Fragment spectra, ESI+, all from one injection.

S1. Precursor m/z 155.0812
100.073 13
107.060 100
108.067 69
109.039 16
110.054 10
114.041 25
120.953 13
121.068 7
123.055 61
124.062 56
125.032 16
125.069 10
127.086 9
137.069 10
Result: Tentatively 5-(methoxymethyl)-2-methyl-1-oxidopyrazin-1-ium, COCc1c[n+]([O-])c(C)cn1 (C7H10N2O2, [M+H]+). It comes off at 2.2 min.
Peak formulas, by exact mass: 137.069: C7H9N2O+ (H2O lost); 127.086: C6H11N2O+ (CO lost); 123.055: C6H7N2O+ (CH4O lost); 109.039: C5H5N2O+ (C2H6O lost); 107.060: C6H7N2+ (CH4O2 lost)
Ranked candidates for C7H10N2O2 [M+H]+: 5-(methoxymethyl)-2-methyl-1-oxidopyrazin-1-ium, COCc1c[n+]([O-])c(C)cn1 52%; something else 48%

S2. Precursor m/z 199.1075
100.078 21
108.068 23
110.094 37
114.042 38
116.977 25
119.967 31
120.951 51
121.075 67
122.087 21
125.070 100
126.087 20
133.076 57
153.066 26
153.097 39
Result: Ion C9H15N2O3+, likely [M+H]+ of C9H14N2O3; structure open. It comes off at 2.2 min.
Peak formulas, by exact mass: 153.066: C7H9N2O2+ (C2H6O lost); 133.076: C8H9N2+ (CH6O3 lost); 125.070: C6H9N2O+ (C3H6O2 lost); 121.075: C7H9N2+ (C2H6O3 lost)

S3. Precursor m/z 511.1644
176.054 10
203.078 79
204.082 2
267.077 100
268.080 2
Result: Tentative composition C20H32N4NaO6S2+. Class: Carboxylic acids and derivatives. It comes off at 2.6 min.

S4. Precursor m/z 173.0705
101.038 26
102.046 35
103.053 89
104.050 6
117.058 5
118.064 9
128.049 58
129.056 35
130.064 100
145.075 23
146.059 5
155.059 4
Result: Tentatively quinoline-4-carboxamide, NC(=O)c1ccnc2ccccc12 (C10H8N2O, [M+H]+). Class: Quinolines and derivatives. It comes off at 3.3 min.
Peak formulas, by exact mass: 155.059: C10H7N2+ (H2O lost); 146.059: C9H8NO+ (HCN lost); 145.075: C9H9N2+ (CO lost); 130.064: C9H8N+ (HNCO lost); 128.049: C9H6N+ (CH3NO lost); 118.064: C8H8N+ (C2HNO lost); 103.053: C8H7+ (C2H2N2O lost); 101.038: C8H5+ (C2H4N2O lost)
Ranked candidates for C10H8N2O [M+H]+: quinoline-4-carboxamide, NC(=O)c1ccnc2ccccc12 53%; something else 47%

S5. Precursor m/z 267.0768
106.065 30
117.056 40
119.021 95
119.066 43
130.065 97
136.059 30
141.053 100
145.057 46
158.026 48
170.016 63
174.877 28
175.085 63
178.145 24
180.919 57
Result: By mass alone: 130.065 C9H8N+. Often a marker: 130.065 (indole methylene); isomers are possible. No confident formula. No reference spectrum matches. It comes off at 3.5 min.

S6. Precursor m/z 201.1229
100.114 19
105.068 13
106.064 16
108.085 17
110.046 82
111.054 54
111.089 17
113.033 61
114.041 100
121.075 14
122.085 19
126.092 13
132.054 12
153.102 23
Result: Tentative composition C9H17N2O3+. It comes off at 3.8 min.
Peak formulas, by exact mass: 153.102: C8H13N2O+ (CH4O2 lost); 126.092: C7H12NO+ (C2H5NO2 lost); 121.075: C7H9N2+ (C2H8O3 lost); 113.033: C4H5N2O2+ (C5H12O lost); 111.054: C5H7N2O+ (C4H10O2 lost); 106.064: C7H8N+ (C2H9NO3 lost); 105.068: C8H9+ (CH8N2O3 lost)

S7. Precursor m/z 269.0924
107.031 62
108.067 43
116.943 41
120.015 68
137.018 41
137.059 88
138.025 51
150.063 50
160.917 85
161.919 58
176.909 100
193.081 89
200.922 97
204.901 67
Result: Ion formula C10H18N2NaO3S+; adduct and structure open. Another ion of the same compound would help confirm this. Much of the strong signal is not assigned to this ion. It comes off at 3.8 min.

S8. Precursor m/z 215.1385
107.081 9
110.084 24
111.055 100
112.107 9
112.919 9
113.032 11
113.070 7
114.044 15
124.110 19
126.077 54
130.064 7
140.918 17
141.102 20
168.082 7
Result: Ion C10H19N2O3+, likely [M+H]+ of C10H18N2O3; structure open. A better scan would help confirm this. It comes off at 4.0 min.
Peak formulas, by exact mass: 141.102: C7H13N2O+ (C3H6O2 lost); 130.064: C9H8N+ (CH11NO3 lost); 113.070: C5H9N2O+; 111.055: C5H7N2O+; 107.081: C3H11N2O2+

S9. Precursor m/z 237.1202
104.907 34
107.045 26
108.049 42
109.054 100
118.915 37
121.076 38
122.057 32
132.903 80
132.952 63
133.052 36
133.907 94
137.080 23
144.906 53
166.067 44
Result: Tentative composition C10H18N2NaO3+. Another ion of the same compound would help confirm this. Much of the strong signal is not assigned to this ion. It comes off at 4.2 min.

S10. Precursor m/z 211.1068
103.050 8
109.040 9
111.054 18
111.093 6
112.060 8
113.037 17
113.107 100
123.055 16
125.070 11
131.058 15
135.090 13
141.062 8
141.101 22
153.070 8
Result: Tentative composition C10H15N2O3+. Another ion of the same compound would help confirm this. It comes off at 4.5 min.
Peak formulas, by exact mass: 141.101: C7H13N2O+ (C3H2O2 lost); 135.090: C8H11N2+ (C2H4O3 lost); 125.070: C6H9N2O+ (C4H6O2 lost); 123.055: C6H7N2O+ (C4H8O2 lost); 113.107: C6H13N2+ (C4H2O3 lost); 111.093: C6H11N2+; 111.054: C5H7N2O+; 109.040: C5H5N2O+; 103.050: C3H7N2O2+

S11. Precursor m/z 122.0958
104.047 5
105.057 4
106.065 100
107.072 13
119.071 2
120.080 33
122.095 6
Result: [M+H]+ of C8H11N; a weak lead is N,N-Dimethylaniline, CN(C)c1ccccc1 or something close to it. It comes off at 4.8 min.
Peak formulas, by exact mass: 122.095: precursor; 106.065: C7H8N+ (CH4 lost)
Ranked candidates for C8H11N [M+H]+: N,N-Dimethylaniline, CN(C)c1ccccc1 29%; 2,4,6-Trimethylpyridine, Cc1cc(C)nc(C)c1 5%; something else 66%

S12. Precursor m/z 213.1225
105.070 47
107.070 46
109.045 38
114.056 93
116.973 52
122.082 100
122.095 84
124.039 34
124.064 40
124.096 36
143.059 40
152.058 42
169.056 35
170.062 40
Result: Ion formula C10H17N2O3+; adduct and structure open. A better scan would help confirm this. It comes off at 4.9 min.

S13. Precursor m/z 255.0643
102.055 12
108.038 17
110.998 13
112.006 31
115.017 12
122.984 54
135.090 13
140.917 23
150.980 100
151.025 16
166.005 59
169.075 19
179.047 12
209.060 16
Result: By mass alone: 102.055 C4H8NO2+. Ranked ion formulas (unconfirmed): C9H12N4O3P+ (score 0.23, explains 79%); C7H15N2O6S+ (score 0.11, explains 62%). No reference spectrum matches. It comes off at 5.0 min.

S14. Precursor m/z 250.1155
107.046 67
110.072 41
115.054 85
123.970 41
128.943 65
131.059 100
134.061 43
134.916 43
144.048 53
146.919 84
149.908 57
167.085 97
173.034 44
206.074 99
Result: Tentative composition C10H17N3NaO3+. Another ion of the same compound would help confirm this. Much of the strong signal is not assigned to this ion. It comes off at 5.0 min.

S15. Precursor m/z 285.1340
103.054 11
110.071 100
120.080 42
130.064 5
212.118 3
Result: Tentative composition C15H17N4O2+. It comes off at 5.0 min.
Peak formulas, by exact mass: 130.064: C9H8N+; 120.080: C8H10N+; 110.071: C5H8N3+; 103.054: C8H7+
Ranked candidates: Phe-his, NC(Cc1ccccc1)C(=O)NC(Cc1cnc[nH]1)C(=O)O as [M+H-H2O]+ 30%; CYCLO(-HIS-PHE), O=C1NC(Cc2cnc[nH]2)C(=O)NC1Cc1ccccc1 as [M+H]+ 30%; something else 40%

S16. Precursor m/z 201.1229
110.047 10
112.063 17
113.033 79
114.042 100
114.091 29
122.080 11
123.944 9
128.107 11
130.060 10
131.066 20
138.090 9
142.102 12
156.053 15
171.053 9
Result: Tentative composition C9H17N2O3+. It comes off at 5.3 min.
Peak formulas, by exact mass: 138.090: C8H12NO+ (CH5NO2 lost); 128.107: C7H14NO+ (C2H3NO2 lost); 122.080: C4H12NO3+ (C5H5N lost); 114.091: C6H12NO+ (C3H5NO2 lost); 113.033: C4H5N2O2+ (C5H12O lost)

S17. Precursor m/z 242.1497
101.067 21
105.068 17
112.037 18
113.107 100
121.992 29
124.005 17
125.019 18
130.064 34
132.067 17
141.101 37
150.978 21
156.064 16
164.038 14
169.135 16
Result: Neutral losses: C5H7NO3 to 113.107. By mass alone: 113.107 C6H13N2+. Ranked ion formulas (unconfirmed): C11H20N3O3+ (score 0.18, explains 54%). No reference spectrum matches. It comes off at 5.5 min.

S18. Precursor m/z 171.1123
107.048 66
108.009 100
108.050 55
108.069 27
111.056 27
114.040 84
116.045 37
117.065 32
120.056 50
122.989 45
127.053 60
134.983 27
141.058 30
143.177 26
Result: Tentative composition C8H15N2O2+. A better scan would help confirm this. Much of the strong signal is not assigned to this ion. It comes off at 5.6 min.

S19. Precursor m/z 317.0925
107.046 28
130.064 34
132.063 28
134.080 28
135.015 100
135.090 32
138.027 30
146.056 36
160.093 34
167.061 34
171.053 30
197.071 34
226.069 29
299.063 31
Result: Ion C14H18N2NaO3S+, likely [M+Na]+ of C14H18N2O3S; structure open. Another ion of the same compound would help confirm this. It comes off at 5.9 min.
Peak formulas, by exact mass: 226.069: C14H12NS+ (H6NNaO3 lost); 171.053: C8H8N2NaO+; 167.061: C6H12N2NaS+; 146.056: C7H9NNaO+; 135.090: C6H12N2Na+; 135.015: C4H4N2NaO2+; 134.080: C5H12NO3+; 130.064: C9H8N+

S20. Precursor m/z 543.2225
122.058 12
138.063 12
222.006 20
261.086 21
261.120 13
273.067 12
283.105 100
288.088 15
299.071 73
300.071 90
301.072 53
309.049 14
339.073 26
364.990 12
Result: Likely cyclo(tyrosyl-prolyl), O=C1NC(Cc2ccc(O)cc2)C(=O)N2CCCC12 or a close isomer (C14H16N2O3, [2M+Na]+). Another ion of the same compound would help confirm this. It comes off at 5.9 min.
Peak formulas, by exact mass: 299.071: C20H11O3+; 138.063: C4H9N3NaO+

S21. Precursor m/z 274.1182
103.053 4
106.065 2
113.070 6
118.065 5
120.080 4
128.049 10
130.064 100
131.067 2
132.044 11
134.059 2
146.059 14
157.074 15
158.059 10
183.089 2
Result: [M+H]+ of C14H15N3O3; a weak lead is CC1NC(=O)C2CC3(O)c4ccccc4NC3N2C1=O or something close to it. It comes off at 6.2 min.
Peak formulas, by exact mass: 158.059: C10H8NO+; 157.074: C10H9N2+; 146.059: C9H8NO+; 132.044: C8H6NO+; 130.064: C9H8N+; 128.049: C9H6N+; 120.080: C8H10N+; 118.065: C8H8N+; 113.070: C5H9N2O+; 103.053: C8H7+
Ranked candidates for C14H15N3O3 [M+H]+: CC1NC(=O)C2CC3(O)c4ccccc4NC3N2C1=O 49%; something else 51%

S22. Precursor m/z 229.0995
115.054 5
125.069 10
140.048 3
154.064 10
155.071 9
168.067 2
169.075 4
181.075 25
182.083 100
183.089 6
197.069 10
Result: Tentative composition C10H17N2O2S+. Much of the strong signal is not assigned to this ion. It comes off at 6.6 min.

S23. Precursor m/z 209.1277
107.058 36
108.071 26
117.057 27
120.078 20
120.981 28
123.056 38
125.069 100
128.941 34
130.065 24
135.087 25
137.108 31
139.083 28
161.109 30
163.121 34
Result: Tentative composition C11H17N2O2+. It comes off at 6.7 min.

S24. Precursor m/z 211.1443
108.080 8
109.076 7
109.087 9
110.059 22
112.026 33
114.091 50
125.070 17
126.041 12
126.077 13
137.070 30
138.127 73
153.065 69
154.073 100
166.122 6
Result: Likely Cyclo(proline-leucine), CC(C)CC1NC(=O)C2CCCN2C1=O or a close isomer (C11H18N2O2, [M+H]+). Class: Carboxylic acids and derivatives. It comes off at 7.1 min.
Peak formulas, by exact mass: 166.122: C10H16NO+ (CH3NO lost); 153.065: C7H9N2O2+ (C4H10 lost); 138.127: C9H16N+ (C2H3NO2 lost); 137.070: C7H9N2O+ (C4H10O lost); 125.070: C6H9N2O+ (C5H10O lost); 114.091: C6H12NO+ (C5H7NO lost); 110.059: C6H8NO+; 109.076: C6H9N2+; 108.080: C7H10N+
Ranked candidates for C11H18N2O2 [M+H]+: Cyclo(proline-leucine), CC(C)CC1NC(=O)C2CCCN2C1=O 72%; something else 28%

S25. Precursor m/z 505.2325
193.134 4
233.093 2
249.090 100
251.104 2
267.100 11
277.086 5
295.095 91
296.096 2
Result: Ranked ion formulas (unconfirmed): C29H33N2O6+ (score 0.09, explains 89%). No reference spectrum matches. It comes off at 7.1 min.

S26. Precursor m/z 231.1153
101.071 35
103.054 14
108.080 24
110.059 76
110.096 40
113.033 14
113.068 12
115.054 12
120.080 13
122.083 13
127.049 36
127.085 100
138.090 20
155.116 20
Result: Tentative composition C10H19N2O2S+. The call may need more than this one scan. It comes off at 7.2 min.
Peak formulas, by exact mass: 155.116: C8H15N2O+ (C2H4OS lost); 138.090: C8H12NO+ (C2H7NOS lost); 127.085: C6H11N2O+; 127.049: C5H7N2O2+; 120.080: C8H10N+; 115.054: C9H7+; 110.096: C7H12N+; 110.059: C6H8NO+; 108.080: C7H10N+; 103.054: C8H7+; 101.071: C4H9N2O+
Ranked candidates for C10H18N2O2S [M+H]+: 3-(2-methylsulfanylethyl)-6-propan-2-ylpiperazine-2,5-dione, CSCCC1NC(=O)C(C(C)C)NC1=O 38%; something else 62%

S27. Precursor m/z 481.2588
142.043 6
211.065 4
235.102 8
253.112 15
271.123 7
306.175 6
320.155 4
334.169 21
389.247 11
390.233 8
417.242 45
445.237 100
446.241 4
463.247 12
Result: Neutral losses: H2O to 463.247, 2 H2O to 445.237, CH2O2 + H2O to 417.242. No confident formula. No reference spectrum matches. It comes off at 7.3 min.

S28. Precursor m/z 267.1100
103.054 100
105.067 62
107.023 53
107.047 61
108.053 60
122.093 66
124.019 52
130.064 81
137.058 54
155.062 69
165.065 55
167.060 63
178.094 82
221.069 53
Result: [M+Na]+ of C14H16N2O2; a weak lead is cyclo(L-Phe-D-Pro), O=C1NC(Cc2ccccc2)C(=O)N2CCCC12 or something close to it. Another ion of the same compound would help confirm this. It comes off at 7.6 min.
Peak formulas, by exact mass: 221.069: C12H10N2NaO+ (C2H6O lost); 167.060: C11H7N2+; 130.064: C9H8N+; 107.047: C5H8NaO+; 107.023: C5H3N2O+; 103.054: C8H7+

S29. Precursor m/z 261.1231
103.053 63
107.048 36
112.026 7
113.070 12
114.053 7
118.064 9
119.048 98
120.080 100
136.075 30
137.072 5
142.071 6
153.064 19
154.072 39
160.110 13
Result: Likely cyclo(tyrosyl-prolyl), O=C1NC(Cc2ccc(O)cc2)C(=O)N2CCCC12 or a close isomer (C14H16N2O3, [M+H]+). It comes off at 7.7 min.
Peak formulas, by exact mass: 160.110: C11H14N+; 153.064: C7H9N2O2+; 136.075: C8H10NO+; 120.080: C8H10N+; 119.048: C8H7O+; 118.064: C8H8N+; 114.053: C5H8NO2+; 113.070: C5H9N2O+; 107.048: C7H7O+; 103.053: C8H7+
Ranked candidates for C14H16N2O3 [M+H]+: cyclo(tyrosyl-prolyl), O=C1NC(Cc2ccc(O)cc2)C(=O)N2CCCC12 49%; cyclo(-L-Phe-D-6-Hyp), O=C1C(Cc2ccccc2)N=C(O)C2(O)CCCN12 14%; O=C1NC2CCCN(C2=O)C1Cc1ccc(O)cc1 4%; cyclo(Phe-4-Hyp), O=C1C(Cc2ccccc2)N=C(O)C2CC(O)CN12 4%; something else 29%

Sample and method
Organism listed for the study: Environmental
Instrument: Agilent 6545 LC/Q-TOF
Treatment: Clonazepam
Medium: GAM medium
Data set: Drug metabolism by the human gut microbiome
